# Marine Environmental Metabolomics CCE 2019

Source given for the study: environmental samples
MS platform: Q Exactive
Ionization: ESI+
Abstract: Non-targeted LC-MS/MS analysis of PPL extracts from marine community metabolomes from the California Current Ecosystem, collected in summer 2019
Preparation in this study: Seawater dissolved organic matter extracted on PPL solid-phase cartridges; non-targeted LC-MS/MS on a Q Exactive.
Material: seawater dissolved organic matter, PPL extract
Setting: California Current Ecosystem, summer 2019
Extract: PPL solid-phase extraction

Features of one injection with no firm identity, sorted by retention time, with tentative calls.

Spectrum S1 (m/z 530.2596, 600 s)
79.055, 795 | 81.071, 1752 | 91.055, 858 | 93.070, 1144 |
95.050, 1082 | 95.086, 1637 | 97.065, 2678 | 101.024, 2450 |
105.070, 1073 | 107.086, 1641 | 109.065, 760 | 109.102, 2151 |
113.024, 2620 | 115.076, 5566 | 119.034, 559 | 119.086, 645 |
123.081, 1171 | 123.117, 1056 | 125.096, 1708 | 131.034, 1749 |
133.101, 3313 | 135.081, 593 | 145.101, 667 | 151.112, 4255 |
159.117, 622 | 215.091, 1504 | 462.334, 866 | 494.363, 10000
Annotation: Fragments with one fitting formula: 159.117 C12H15+, 145.101 C11H13+, 135.081 C9H11O+, 133.101 C10H13+, 125.096 C8H13O+, 123.117 C9H15+, 123.081 C8H11O+, 119.086 C9H11+, 115.076 C6H11O2+, 113.024 C5H5O3+, 109.102 C8H13+, 109.065 C7H9O+, 107.086 C8H11+, 105.070 C8H9+, 101.024 C4H5O3+, 97.065 C6H9O+, 95.086 C7H11+, 95.050 C6H7O+, 93.070 C7H9+, 91.055 C7H7+, 81.071 C6H9+, 79.055 C6H7+. No confident formula. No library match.

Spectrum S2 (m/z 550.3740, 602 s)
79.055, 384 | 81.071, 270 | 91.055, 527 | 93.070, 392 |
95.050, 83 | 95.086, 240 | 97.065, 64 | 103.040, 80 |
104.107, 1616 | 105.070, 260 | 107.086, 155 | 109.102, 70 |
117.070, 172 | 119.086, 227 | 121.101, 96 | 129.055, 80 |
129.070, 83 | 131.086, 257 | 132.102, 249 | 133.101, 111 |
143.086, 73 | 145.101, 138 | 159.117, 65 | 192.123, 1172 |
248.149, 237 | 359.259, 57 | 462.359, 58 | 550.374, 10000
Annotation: Ion formula probably C31H52NO7+. (p = 0.76).
Annotated peaks: 79.055 = C6H7+; 81.071 = C6H9+; 91.055 = C7H7+; 93.070 = C7H9+; 95.050 = C6H7O+; 95.086 = C7H11+; 103.040 = C4H7O3+; 104.107 = C5H14NO+; 105.070 = C8H9+; 107.086 = C8H11+; 109.102 = C8H13+; 117.070 = C9H9+; 119.086 = C9H11+; 121.101 = C9H13+; 129.055 = C6H9O3+; 129.070 = C10H9+; 131.086 = C10H11+; 132.102 = C6H14NO2+; 133.101 = C10H13+; 143.086 = C11H11+; 145.101 = C11H13+; 159.117 = C12H15+; 192.123 = C8H18NO4+; 248.149 = C11H22NO5+; 550.374 = precursor

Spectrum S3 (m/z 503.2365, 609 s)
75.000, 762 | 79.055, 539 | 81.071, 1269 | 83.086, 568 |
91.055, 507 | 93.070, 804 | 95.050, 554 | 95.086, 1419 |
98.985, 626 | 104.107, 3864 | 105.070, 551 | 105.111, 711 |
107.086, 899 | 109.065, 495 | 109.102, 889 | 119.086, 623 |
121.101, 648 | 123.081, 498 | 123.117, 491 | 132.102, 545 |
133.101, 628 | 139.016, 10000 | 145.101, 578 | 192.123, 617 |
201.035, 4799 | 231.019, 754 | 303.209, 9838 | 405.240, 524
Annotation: Ion formula probably C22H41NaO9P+. Another ion of the same compound would help confirm this. (p = 0.55).
Annotated peaks: 79.055 = C6H7+; 81.071 = C6H9+; 83.086 = C6H11+; 91.055 = C7H7+; 93.070 = C7H9+; 95.050 = C6H7O+; 95.086 = C7H11+; 105.070 = C8H9+; 107.086 = C8H11+; 109.065 = C7H9O+; 109.102 = C8H13+; 119.086 = C9H11+; 121.101 = C9H13+; 123.081 = C8H11O+; 123.117 = C9H15+; 133.101 = C10H13+; 145.101 = C11H13+; 405.240 = C18H39NaO6P+

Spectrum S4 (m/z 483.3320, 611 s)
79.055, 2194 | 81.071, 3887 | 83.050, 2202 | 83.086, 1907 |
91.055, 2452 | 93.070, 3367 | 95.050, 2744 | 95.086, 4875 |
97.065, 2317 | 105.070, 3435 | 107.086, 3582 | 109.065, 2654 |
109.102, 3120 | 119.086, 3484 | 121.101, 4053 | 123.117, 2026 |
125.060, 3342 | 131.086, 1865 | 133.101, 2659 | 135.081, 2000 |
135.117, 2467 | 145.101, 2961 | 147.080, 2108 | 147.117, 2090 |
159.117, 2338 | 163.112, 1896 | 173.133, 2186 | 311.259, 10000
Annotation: Formula candidates: C27H47O7+ (score 0.87, explains 100%). If right, neutral C27H46O7, [M+H]+. If C27H47O7+: fragments: 311.259 C19H35O3+, 173.133 C13H17+, 163.112 C11H15O+, 159.117 C12H15+, 147.117 C11H15+, 147.080 C10H11O+, 145.101 C11H13+, 135.117 C10H15+, 135.081 C9H11O+, 133.101 C10H13+, 131.086 C10H11+, 125.060 C7H9O2+, 123.117 C9H15+, 121.101 C9H13+, 119.086 C9H11+, 109.102 C8H13+, 109.065 C7H9O+, 107.086 C8H11+, 105.070 C8H9+, 97.065 C6H9O+, 95.086 C7H11+, 95.050 C6H7O+, 93.070 C7H9+, 91.055 C7H7+, 83.086 C6H11+, 83.050 C5H7O+, 81.071 C6H9+, 79.055 C6H7+. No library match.

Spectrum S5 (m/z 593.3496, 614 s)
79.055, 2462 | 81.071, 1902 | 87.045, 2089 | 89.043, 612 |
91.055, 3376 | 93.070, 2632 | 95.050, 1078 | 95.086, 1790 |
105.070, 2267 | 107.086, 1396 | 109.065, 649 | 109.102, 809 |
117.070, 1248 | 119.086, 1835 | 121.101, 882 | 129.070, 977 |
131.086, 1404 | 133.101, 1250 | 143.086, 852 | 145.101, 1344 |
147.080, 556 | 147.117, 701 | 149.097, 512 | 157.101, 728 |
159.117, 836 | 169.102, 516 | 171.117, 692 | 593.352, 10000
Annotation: Fragments with one fitting formula: 169.102 C13H13+, 159.117 C12H15+, 157.101 C12H13+, 149.097 C10H13O+, 147.117 C11H15+, 145.101 C11H13+, 143.086 C11H11+, 133.101 C10H13+, 131.086 C10H11+, 129.070 C10H9+, 121.101 C9H13+, 119.086 C9H11+, 117.070 C9H9+, 109.102 C8H13+, 109.065 C7H9O+, 107.086 C8H11+, 105.070 C8H9+, 95.086 C7H11+, 95.050 C6H7O+, 93.070 C7H9+, 91.055 C7H7+, 87.045 C4H7O2+, 81.071 C6H9+, 79.055 C6H7+. Often a marker: 91.055 (benzyl or tropylium); isomers are possible. No confident formula. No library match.

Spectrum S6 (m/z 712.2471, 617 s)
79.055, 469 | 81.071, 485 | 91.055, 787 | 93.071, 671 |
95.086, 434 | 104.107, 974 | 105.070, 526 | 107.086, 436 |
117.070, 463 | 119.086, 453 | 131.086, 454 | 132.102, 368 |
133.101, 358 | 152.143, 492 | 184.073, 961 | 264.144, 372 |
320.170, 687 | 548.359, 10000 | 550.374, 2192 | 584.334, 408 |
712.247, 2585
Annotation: Fragments with one fitting formula: 105.070 C8H9+, 104.107 C5H14NO+, 93.071 C7H9+, 91.055 C7H7+. No confident formula. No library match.

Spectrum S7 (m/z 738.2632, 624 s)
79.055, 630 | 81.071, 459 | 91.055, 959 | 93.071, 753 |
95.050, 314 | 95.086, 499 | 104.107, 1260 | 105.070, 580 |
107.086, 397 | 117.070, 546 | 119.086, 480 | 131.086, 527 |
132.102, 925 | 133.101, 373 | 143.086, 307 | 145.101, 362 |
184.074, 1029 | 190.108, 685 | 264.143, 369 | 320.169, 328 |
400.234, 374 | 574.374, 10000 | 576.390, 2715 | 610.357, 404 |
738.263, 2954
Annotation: Fragments with one fitting formula: 132.102 C6H14NO2+, 131.086 C10H11+, 117.070 C9H9+, 105.070 C8H9+, 104.107 C5H14NO+, 93.071 C7H9+, 91.055 C7H7+, 79.055 C6H7+. No confident formula. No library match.

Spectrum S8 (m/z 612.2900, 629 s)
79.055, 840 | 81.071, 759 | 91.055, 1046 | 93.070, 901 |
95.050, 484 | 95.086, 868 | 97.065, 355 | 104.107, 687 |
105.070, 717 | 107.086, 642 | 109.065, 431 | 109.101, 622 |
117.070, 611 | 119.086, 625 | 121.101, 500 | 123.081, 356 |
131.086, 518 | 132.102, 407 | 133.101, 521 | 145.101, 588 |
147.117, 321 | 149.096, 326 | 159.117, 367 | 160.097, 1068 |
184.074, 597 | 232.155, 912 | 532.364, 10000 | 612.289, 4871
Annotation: Ion formula probably C35H39N4O6+. What was isolated is the M+1 isotope of that ion.

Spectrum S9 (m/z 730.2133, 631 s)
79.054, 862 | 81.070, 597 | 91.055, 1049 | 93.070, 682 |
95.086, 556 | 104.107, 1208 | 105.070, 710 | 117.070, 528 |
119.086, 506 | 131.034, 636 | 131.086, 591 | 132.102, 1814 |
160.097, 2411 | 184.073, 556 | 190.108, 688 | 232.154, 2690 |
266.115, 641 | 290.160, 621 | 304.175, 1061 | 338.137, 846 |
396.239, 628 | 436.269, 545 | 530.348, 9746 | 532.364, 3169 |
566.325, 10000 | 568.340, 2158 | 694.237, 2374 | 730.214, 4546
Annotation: Precursor loses HCl to 694.237. Fragments with one fitting formula: 160.097 C7H14NO3+, 132.102 C6H14NO2+, 131.086 C10H11+, 131.034 C5H7O4+, 119.086 C9H11+, 117.070 C9H9+, 105.070 C8H9+, 104.107 C5H14NO+, 95.086 C7H11+, 93.070 C7H9+, 91.055 C7H7+, 81.070 C6H9+, 79.054 C6H7+. No confident formula. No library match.

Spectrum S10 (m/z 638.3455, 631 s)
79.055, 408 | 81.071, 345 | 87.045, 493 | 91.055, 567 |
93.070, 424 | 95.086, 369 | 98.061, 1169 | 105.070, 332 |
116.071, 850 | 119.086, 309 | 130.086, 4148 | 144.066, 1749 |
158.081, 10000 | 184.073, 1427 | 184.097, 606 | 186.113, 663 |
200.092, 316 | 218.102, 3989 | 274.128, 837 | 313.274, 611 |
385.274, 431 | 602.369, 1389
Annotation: Fragments with one fitting formula: 158.081 C7H12NO3+, 144.066 C6H10NO3+, 130.086 C6H12NO2+, 116.071 C5H10NO2+, 98.061 C5H8NO+, 91.055 C7H7+. No confident formula. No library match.

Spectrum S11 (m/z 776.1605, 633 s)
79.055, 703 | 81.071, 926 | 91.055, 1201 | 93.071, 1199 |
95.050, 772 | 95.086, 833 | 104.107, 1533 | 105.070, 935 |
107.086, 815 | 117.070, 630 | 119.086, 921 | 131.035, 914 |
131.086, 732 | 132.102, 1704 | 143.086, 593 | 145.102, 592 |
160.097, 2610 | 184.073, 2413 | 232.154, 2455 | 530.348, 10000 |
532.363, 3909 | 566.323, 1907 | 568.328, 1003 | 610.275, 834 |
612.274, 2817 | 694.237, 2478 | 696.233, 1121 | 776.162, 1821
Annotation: Fragments with one fitting formula: 145.102 C11H13+, 143.086 C11H11+, 132.102 C6H14NO2+, 131.086 C10H11+, 131.035 C5H7O4+, 119.086 C9H11+, 117.070 C9H9+, 107.086 C8H11+, 105.070 C8H9+, 104.107 C5H14NO+, 95.086 C7H11+, 95.050 C6H7O+, 93.071 C7H9+, 91.055 C7H7+, 81.071 C6H9+, 79.055 C6H7+. Often a marker: 104.107 (choline); isomers are possible. No confident formula. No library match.

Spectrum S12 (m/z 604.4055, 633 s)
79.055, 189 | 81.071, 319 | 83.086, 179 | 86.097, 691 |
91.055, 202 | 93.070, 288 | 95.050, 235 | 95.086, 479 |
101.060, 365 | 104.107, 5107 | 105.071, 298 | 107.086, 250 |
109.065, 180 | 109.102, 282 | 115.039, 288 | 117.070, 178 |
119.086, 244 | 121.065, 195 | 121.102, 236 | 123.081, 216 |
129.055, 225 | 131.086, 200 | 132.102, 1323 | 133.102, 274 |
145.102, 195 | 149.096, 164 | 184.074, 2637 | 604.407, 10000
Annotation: Fragments with one fitting formula: 133.102 C10H13+, 132.102 C6H14NO2+, 115.039 C5H7O3+, 109.102 C8H13+, 105.071 C8H9+, 104.107 C5H14NO+, 101.060 C5H9O2+, 95.086 C7H11+, 93.070 C7H9+, 86.097 C5H12N+, 81.071 C6H9+. Often a marker: 104.107 (choline); isomers are possible. No confident formula. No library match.

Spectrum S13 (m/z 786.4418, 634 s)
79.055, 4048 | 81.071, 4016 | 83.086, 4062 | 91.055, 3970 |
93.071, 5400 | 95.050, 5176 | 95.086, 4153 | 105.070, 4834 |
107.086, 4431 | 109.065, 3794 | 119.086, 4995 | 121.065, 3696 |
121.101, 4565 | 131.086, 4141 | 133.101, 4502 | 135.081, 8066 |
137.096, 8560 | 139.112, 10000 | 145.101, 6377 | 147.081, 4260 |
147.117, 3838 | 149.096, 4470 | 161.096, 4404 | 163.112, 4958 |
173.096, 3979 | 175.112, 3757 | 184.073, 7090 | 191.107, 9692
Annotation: Fragments with one fitting formula: 163.112 C11H15O+, 147.117 C11H15+, 145.101 C11H13+, 139.112 C9H15O+, 137.096 C9H13O+, 135.081 C9H11O+, 133.101 C10H13+, 131.086 C10H11+, 121.101 C9H13+, 121.065 C8H9O+, 119.086 C9H11+, 109.065 C7H9O+, 107.086 C8H11+, 105.070 C8H9+, 95.086 C7H11+, 95.050 C6H7O+, 93.071 C7H9+, 91.055 C7H7+, 83.086 C6H11+, 81.071 C6H9+, 79.055 C6H7+. Often a marker: 91.055 (benzyl or tropylium); isomers are possible. No confident formula. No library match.

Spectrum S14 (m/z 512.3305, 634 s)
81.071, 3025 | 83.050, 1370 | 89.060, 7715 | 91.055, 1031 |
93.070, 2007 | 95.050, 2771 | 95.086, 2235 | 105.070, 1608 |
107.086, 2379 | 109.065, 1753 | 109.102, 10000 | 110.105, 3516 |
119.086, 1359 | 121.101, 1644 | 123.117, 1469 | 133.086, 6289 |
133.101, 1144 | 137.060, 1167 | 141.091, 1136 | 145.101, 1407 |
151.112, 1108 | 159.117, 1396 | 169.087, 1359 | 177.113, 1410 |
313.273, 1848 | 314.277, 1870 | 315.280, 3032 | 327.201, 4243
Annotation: Fragments with one fitting formula: 169.087 C9H13O3+, 159.117 C12H15+, 151.112 C10H15O+, 145.101 C11H13+, 141.091 C8H13O2+, 133.086 C6H13O3+, 123.117 C9H15+, 121.101 C9H13+, 119.086 C9H11+, 109.102 C8H13+, 109.065 C7H9O+, 107.086 C8H11+, 105.070 C8H9+, 95.086 C7H11+, 95.050 C6H7O+, 93.070 C7H9+, 91.055 C7H7+, 89.060 C4H9O2+, 83.050 C5H7O+, 81.071 C6H9+. Often a marker: 133.086 (polyethylene glycol unit), 89.060 (polyethylene glycol unit); isomers are possible. No confident formula. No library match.

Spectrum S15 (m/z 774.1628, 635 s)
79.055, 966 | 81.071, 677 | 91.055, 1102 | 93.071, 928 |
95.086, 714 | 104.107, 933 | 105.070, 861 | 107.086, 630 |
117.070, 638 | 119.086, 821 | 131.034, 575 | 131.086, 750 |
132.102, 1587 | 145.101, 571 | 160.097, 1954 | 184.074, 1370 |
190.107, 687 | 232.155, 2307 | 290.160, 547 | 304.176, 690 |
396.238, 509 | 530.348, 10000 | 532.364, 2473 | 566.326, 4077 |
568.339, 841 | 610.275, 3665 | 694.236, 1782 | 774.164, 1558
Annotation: Fragments with one fitting formula: 145.101 C11H13+, 132.102 C6H14NO2+, 131.086 C10H11+, 131.034 C5H7O4+, 119.086 C9H11+, 117.070 C9H9+, 107.086 C8H11+, 105.070 C8H9+, 104.107 C5H14NO+, 95.086 C7H11+, 93.071 C7H9+, 91.055 C7H7+, 81.071 C6H9+, 79.055 C6H7+. No confident formula. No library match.

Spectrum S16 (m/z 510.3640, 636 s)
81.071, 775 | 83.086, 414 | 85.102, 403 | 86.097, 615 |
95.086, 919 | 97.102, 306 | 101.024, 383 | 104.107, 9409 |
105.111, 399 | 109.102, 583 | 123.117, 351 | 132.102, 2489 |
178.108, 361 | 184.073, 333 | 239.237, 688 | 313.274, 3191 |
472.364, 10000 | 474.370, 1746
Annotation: Ion formula probably C25H52NO9+. (p = 0.88).
Annotated peaks: 81.071 = C6H9+; 83.086 = C6H11+; 85.102 = C6H13+; 95.086 = C7H11+; 109.102 = C8H13+; 239.237 = C16H31O+; 313.274 = C19H37O3+

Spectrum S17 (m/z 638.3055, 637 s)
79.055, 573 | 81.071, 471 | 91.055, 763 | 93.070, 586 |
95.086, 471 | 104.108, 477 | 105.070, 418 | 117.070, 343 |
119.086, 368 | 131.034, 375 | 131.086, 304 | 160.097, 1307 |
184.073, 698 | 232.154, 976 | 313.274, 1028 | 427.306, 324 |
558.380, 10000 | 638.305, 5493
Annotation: Fragments with one fitting formula: 160.097 C7H14NO3+, 93.070 C7H9+, 91.055 C7H7+, 79.055 C6H7+. No confident formula. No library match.

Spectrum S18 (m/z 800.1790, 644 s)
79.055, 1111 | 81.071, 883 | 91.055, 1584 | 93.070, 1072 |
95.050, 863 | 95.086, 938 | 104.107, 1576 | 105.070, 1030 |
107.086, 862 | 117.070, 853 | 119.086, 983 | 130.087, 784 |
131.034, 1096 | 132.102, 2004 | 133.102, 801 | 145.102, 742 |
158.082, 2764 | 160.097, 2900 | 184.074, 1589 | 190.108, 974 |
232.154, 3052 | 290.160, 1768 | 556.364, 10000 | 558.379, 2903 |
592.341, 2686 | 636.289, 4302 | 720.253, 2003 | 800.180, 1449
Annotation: Fragments with one fitting formula: 158.082 C7H12NO3+, 145.102 C11H13+, 133.102 C10H13+, 132.102 C6H14NO2+, 130.087 C6H12NO2+, 119.086 C9H11+, 117.070 C9H9+, 107.086 C8H11+, 105.070 C8H9+, 104.107 C5H14NO+, 95.086 C7H11+, 95.050 C6H7O+, 93.070 C7H9+, 91.055 C7H7+, 81.071 C6H9+, 79.055 C6H7+. Often a marker: 104.107 (choline), 91.055 (benzyl or tropylium); isomers are possible. No confident formula. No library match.

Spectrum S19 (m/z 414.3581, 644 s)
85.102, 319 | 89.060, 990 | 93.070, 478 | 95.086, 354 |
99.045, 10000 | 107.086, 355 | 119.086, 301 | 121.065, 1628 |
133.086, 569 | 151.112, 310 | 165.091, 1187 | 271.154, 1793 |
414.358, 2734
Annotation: Likely formula C24H48NO4 ([M]+, ion C24H48NO4+). (p = 0.79).
Annotated peaks: 93.070 = C7H9+; 99.045 = C5H7O2+; 121.065 = C8H9O+; 165.091 = C10H13O2+; 414.358 = precursor
